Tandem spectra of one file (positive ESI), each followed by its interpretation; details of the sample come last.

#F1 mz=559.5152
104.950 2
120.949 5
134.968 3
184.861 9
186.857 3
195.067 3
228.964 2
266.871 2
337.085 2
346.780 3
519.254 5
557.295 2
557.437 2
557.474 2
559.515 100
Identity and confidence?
Reads as inorganic or metal-containing ion. A better scan would help confirm this. Elutes at 7.1 min.

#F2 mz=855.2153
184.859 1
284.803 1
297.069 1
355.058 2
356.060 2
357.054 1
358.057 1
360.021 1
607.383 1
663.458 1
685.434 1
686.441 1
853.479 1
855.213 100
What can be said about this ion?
Tentative composition C42H40NaO18+. Elutes at 7.5 min.

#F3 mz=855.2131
160.986 1
184.860 1
185.860 1
225.022 1 C4H10NaO9+
268.978 1 C6H5O12+
286.996 1
301.041 1 C8H13O12+
355.055 1
356.061 2
357.057 1
358.059 1
359.011 1
361.009 1
371.088 1
372.094 1
373.087 1
430.081 1
431.076 1
446.707 1
551.331 1
571.269 1
685.435 1
686.440 1
855.211 100 precursor
What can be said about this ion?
Tentative composition C42H40NaO18+. Elutes at 7.5 min.

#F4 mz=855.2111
284.994 1 C3H9O15+
299.051 1 C14H12NaO6+
355.063 1 C13H16NaO10+
356.060 2
357.054 1
358.061 1
361.031 1 C18H10NaO7+
371.088 1 C21H16NaO5+
373.093 1 C19H17O8+
607.395 1
685.439 1
855.211 100 precursor
Which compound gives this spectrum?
Tentative composition C42H40NaO18+. Elutes at 7.5 min.

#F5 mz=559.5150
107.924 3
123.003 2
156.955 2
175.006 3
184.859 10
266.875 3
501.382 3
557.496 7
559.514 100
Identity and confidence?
Reads as inorganic or metal-containing ion. A better scan would help confirm this. Elutes at 7.5 min.

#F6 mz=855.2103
195.062 1 C8H12NaO4+
225.027 1
299.048 1
301.041 1 C8H13O12+
355.055 2
356.058 2
357.057 1
358.059 1
359.019 1
360.020 1
361.018 1
371.094 1
372.088 1
373.090 1
685.435 1
855.211 100 precursor
What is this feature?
Tentative composition C42H40NaO18+. Elutes at 7.6 min.

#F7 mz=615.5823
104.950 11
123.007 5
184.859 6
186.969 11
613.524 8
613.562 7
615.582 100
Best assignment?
Reads as inorganic or metal-containing ion. A better scan would help confirm this. Elutes at 8.0 min.

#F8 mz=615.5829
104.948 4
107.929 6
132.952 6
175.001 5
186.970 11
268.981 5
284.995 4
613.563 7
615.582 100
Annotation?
Reads as inorganic or metal-containing ion. A better scan would help confirm this. Elutes at 8.1 min.

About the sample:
Mass spectrometer: impact HD
Sample metadata: run type: blank
Dataset: Paenibacillus and Pseudomonas | coffee culture | MS POS
